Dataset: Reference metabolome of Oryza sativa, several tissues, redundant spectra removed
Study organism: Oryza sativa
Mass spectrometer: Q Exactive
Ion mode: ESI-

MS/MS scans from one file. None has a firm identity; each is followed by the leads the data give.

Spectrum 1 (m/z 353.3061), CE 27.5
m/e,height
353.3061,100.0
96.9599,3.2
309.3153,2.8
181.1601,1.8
C22H41O3-; most likely C22H42O3 as [M-H]-. No structure assigned. Likely class: Fatty Acyls.
Possible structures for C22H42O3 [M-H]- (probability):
- 0.28 3-hexyl-4-[(2R)-2-hydroxytridecyl]oxetan-2-one, CCCCCCCCCCCC(O)CC1OC(=O)C1CCCCCC
- 0.12 3-oxodocosanoic acid, CCCCCCCCCCCCCCCCCCCC(=O)CC(=O)O
- 0.60 none of these
Peak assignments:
- 353.3061 C22H41O3- (precursor)
- 309.3153 C21H41O- loss of CO2
- 181.1601 C12H21O-

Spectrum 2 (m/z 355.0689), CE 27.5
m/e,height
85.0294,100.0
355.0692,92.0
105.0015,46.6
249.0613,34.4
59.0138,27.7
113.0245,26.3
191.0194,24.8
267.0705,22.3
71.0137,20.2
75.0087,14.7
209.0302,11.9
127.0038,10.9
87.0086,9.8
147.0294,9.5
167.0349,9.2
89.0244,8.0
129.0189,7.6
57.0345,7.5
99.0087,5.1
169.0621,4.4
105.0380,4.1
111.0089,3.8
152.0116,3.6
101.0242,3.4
Fragments with one fitting formula: 127.0038 C5H3O4-, 113.0245 C5H5O3-, 99.0087 C4H3O3-, 89.0244 C3H5O3-, 87.0086 C3H3O3-, 85.0294 C4H5O2-, 75.0087 C2H3O3-, 71.0137 C3H3O2-, 59.0138 C2H3O2-, 57.0345 C3H5O-. Possible markers: 113.0245 (hexuronic acid or hexose fragment).

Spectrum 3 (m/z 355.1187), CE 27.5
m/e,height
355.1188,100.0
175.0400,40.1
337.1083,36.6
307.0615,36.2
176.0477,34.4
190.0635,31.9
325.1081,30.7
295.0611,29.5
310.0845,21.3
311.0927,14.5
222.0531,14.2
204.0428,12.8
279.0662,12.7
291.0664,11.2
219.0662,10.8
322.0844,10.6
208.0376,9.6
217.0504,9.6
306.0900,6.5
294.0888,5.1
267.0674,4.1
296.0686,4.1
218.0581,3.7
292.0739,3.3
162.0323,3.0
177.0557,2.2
Tentatively Balanophonin, COc1cc(C2Oc3c(OC)cc(C=CC=O)cc3C2CO)ccc1O or a related isomer (C20H20O6, [M-H]-).
Possible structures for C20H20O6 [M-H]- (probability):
- 0.19 Balanophonin, COc1cc(C2Oc3c(OC)cc(C=CC=O)cc3C2CO)ccc1O
- 0.07 Melianoninol, COc1ccc2c(c1)C(CO)C(c1cc(O)c(C=CC=O)cc1OC)O2
- 0.04 COc1cc(O)cc(C2Oc3c(OC)cc(C=CC=O)cc3C2CO)c1
- 0.04 COc1cc(C2Oc3c(OC)ccc(C=CC=O)c3C2CO)ccc1O
- 0.66 none of these
Peak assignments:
- 355.1188 C20H19O6- (precursor)
- 337.1083 C20H17O5- loss of H2O
- 325.1081 C19H17O5- loss of CH2O
- 322.0844 C19H14O5-•
- 311.0927 C18H15O5- loss of C2H4O
- 310.0845 C18H14O5-•
- 307.0615 C18H11O5- loss of C2H8O
- 306.0900 C19H14O4-•
- 296.0686 C17H12O5-•
- 295.0611 C17H11O5- loss of C3H8O
- 294.0888 C18H14O4-•
- 291.0664 C18H11O4- loss of C2H8O2
- 279.0662 C17H11O4- loss of C3H8O2
- 267.0674 C16H11O4- loss of C4H8O2
- 222.0531 C11H10O5-•
- 219.0662 C12H11O4-
- 217.0504 C12H9O4-
- 208.0376 C10H8O5-•
- 204.0428 C11H8O4-•
- 190.0635 C11H10O3-•
- 177.0557 C10H9O3-
- 176.0477 C10H8O3-•
- 175.0400 C10H7O3-

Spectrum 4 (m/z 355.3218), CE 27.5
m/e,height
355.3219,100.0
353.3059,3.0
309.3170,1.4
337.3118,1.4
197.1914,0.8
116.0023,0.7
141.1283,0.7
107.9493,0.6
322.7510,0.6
The ion is C22H43O3-.

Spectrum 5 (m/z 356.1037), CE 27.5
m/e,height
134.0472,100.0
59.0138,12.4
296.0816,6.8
[M+CH3COO]- of C11H15N5O3S, probably 5'-methylthioadenosine, CSCC1OC(n2cnc3c(N)ncnc32)C(O)C1O.
Possible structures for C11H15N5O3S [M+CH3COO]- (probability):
- 0.81 5'-methylthioadenosine, CSCC1OC(n2cnc3c(N)ncnc32)C(O)C1O
- 0.19 none of these
Peak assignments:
- 296.0816 C11H14N5O3S- loss of C2H4O2
- 134.0472 C5H4N5- deprotonated adenine
- 59.0138 C2H3O2-

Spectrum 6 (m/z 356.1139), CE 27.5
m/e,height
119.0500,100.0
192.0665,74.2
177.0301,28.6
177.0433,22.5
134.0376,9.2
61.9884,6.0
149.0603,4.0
C19H18NO6-; most likely C19H19NO6 as [M-H]-. No structure assigned.
Possible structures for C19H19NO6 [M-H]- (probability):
- 0.29 COc1cc(C=CC(=O)NC(Cc2ccc(O)cc2)C(=O)O)ccc1O
- 0.71 none of these
Peak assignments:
- 192.0665 C10H10NO3-
- 177.0433 C9H7NO3-•
- 149.0603 C9H9O2-
- 119.0500 C8H7O-

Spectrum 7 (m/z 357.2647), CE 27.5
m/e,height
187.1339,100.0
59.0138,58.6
C20H37O5-; most likely C20H38O5 as [M-H]-. No structure assigned.
Possible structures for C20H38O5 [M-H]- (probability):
- 0.28 3-(10-hydroxydecanoyloxy)decanoic acid, CCCCCCCC(CC(=O)O)OC(=O)CCCCCCCCCO
- 0.05 10-hydroxydecanoyl 3-hydroxydecanoate, CCCCCCCC(O)CC(=O)OC(=O)CCCCCCCCCO
- 0.67 none of these
Peak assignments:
- 187.1339 C10H19O3-
- 59.0138 C2H3O2-

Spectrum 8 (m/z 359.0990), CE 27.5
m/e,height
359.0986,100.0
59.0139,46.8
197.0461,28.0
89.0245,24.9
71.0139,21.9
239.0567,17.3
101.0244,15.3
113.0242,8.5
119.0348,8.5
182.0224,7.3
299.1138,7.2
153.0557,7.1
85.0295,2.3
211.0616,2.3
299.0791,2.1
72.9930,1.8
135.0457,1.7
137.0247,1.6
Tentatively COc1cc(C(=O)OCC2OC(O)C(O)C(O)C2O)cc(OC)c1O or a related isomer (C15H20O10, [M-H]-). Likely class: Tannins.
Possible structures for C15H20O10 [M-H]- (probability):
- 0.63 COc1cc(C(=O)OCC2OC(O)C(O)C(O)C2O)cc(OC)c1O
- 0.37 none of these
Peak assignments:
- 359.0986 C15H19O10- (precursor)
- 239.0567 C11H11O6-
- 211.0616 C10H11O5-
- 197.0461 C9H9O5-
- 182.0224 C8H6O5-•
- 153.0557 C8H9O3-
- 119.0348 C4H7O4-
- 113.0242 C5H5O3-
- 101.0244 C4H5O3-
- 89.0245 C3H5O3-
- 85.0295 C4H5O2-
- 71.0139 C3H3O2-
- 59.0139 C2H3O2-

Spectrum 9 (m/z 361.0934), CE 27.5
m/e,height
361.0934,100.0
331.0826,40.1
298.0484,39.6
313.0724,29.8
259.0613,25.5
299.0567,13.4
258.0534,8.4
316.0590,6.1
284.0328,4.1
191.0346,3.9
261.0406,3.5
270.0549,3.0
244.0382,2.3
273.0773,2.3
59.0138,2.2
C18H17O8-; most likely C18H18O8 as [M-H]-. No structure assigned.
Peak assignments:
- 361.0934 C18H17O8- (precursor)
- 331.0826 C17H15O7- loss of CH2O
- 316.0590 C16H12O7-•
- 313.0724 C17H13O6- loss of CH4O2
- 299.0567 C16H11O6- loss of C2H6O2
- 298.0484 C16H10O6-•
- 284.0328 C15H8O6-•
- 273.0773 C15H13O5- loss of C3H4O3
- 261.0406 C13H9O6-
- 259.0613 C14H11O5-
- 258.0534 C14H10O5-•
- 191.0346 C10H7O4-
- 59.0138 C2H3O2-

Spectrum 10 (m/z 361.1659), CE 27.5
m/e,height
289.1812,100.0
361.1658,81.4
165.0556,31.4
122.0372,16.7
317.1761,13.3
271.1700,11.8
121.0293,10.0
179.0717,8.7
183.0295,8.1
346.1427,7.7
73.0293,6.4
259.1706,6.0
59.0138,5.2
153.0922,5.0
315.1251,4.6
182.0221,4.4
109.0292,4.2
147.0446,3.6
[M-H]- of C20H26O6, probably Secoisolariciresinol, COc1cc(CC(CO)C(CO)Cc2ccc(O)c(OC)c2)ccc1O.
Possible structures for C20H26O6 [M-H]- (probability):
- 0.80 Secoisolariciresinol, COc1cc(CC(CO)C(CO)Cc2ccc(O)c(OC)c2)ccc1O
- 0.20 none of these
Peak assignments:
- 361.1658 C20H25O6- (precursor)
- 317.1761 C19H25O4- loss of CO2
- 315.1251 C18H19O5- loss of C2H6O
- 289.1812 C18H25O3- loss of C2O3
- 271.1700 C18H23O2- loss of C2H2O4
- 259.1706 C17H23O2-
- 183.0295 C8H7O5-
- 179.0717 C10H11O3- (piece *C(CO)Cc1ccc(O)c(OC)c1)
- 165.0556 C9H9O3-
- 153.0922 C9H13O2-
- 122.0372 C7H6O2-•
- 121.0293 C7H5O2- (piece *c1ccc(O)c(OC)c1)
- 109.0292 C6H5O2-
- 73.0293 C3H5O2-
- 59.0138 C2H3O2-

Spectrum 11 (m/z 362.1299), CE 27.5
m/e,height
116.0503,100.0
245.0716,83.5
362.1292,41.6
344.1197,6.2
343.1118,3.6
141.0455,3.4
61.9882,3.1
Ion formula probably C24H16N3O-.
Peak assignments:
- 362.1292 C24H16N3O- (precursor)
- 344.1197 C24H14N3- loss of H2O
- 245.0716 C16H9N2O-
- 116.0503 C8H6N-

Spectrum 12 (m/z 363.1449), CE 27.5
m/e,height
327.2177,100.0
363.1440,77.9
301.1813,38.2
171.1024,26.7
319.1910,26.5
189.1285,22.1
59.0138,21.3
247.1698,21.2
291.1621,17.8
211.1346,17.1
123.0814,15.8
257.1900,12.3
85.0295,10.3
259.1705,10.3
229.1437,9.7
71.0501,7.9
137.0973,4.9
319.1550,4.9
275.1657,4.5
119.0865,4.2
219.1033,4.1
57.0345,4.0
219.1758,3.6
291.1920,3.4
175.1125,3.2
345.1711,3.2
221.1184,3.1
Ion formula probably C19H23O7-.

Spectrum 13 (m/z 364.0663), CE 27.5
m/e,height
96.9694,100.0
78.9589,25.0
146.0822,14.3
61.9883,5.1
Fragments with one fitting formula: 146.0822 C6H12NO3-.

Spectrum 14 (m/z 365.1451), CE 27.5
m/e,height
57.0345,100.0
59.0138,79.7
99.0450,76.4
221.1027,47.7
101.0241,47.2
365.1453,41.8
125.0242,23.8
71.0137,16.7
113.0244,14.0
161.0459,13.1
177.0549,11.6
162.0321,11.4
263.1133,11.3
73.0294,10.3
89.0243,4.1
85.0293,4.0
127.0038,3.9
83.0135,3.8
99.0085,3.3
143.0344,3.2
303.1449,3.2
Tentatively CC(C)OC1OC(COC(=O)CC(C)(O)CC(=O)O)C(O)C(O)C1O or a related isomer (C15H26O10, [M-H]-). Likely class: Saccharolipids.
Possible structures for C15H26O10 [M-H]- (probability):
- 0.26 CC(C)OC1OC(COC(=O)CC(C)(O)CC(=O)O)C(O)C(O)C1O
- 0.08 CC(C)OC1OC(CO)C(OC(=O)CC(C)(O)CC(=O)O)C(O)C1O
- 0.66 none of these
Peak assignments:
- 365.1453 C15H25O10- (precursor)
- 263.1133 C11H19O7-
- 221.1027 C9H17O6-
- 177.0549 C10H9O3-
- 162.0321 C9H6O3-•
- 161.0459 C6H9O5-
- 125.0242 C6H5O3-
- 113.0244 C5H5O3-
- 101.0241 C4H5O3-
- 99.0450 C5H7O2-
- 89.0243 C3H5O3-
- 85.0293 C4H5O2-
- 73.0294 C3H5O2-
- 71.0137 C3H3O2-
- 59.0138 C2H3O2-
- 57.0345 C3H5O-

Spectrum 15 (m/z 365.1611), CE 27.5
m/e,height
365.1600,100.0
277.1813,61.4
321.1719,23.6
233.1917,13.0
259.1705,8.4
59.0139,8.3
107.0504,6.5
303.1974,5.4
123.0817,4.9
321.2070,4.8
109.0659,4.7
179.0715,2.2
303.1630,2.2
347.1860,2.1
Ion formula probably C19H25O7-.
Peak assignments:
- 365.1600 C19H25O7- (precursor)
- 321.1719 C18H25O5- loss of CO2
- 277.1813 C17H25O3- loss of C2O4
- 259.1705 C17H23O2-
- 233.1917 C16H25O-
- 123.0817 C8H11O-
- 109.0659 C7H9O-
- 107.0504 C7H7O-
- 59.0139 C2H3O2-

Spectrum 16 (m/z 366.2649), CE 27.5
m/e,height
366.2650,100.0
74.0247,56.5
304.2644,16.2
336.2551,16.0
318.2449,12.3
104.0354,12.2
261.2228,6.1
Tentatively the lipid FA 18:2 amide of serine (C21H37NO4, [M-H]-).
Peak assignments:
- 366.2650 C21H36NO4- (precursor)
- 336.2551 C20H34NO3- loss of CH2O
- 318.2449 C20H32NO2- loss of CH4O2
- 304.2644 C20H34NO- loss of CH2O3
- 261.2228 C18H29O-
- 104.0354 C3H6NO3-
- 74.0247 C2H4NO2-
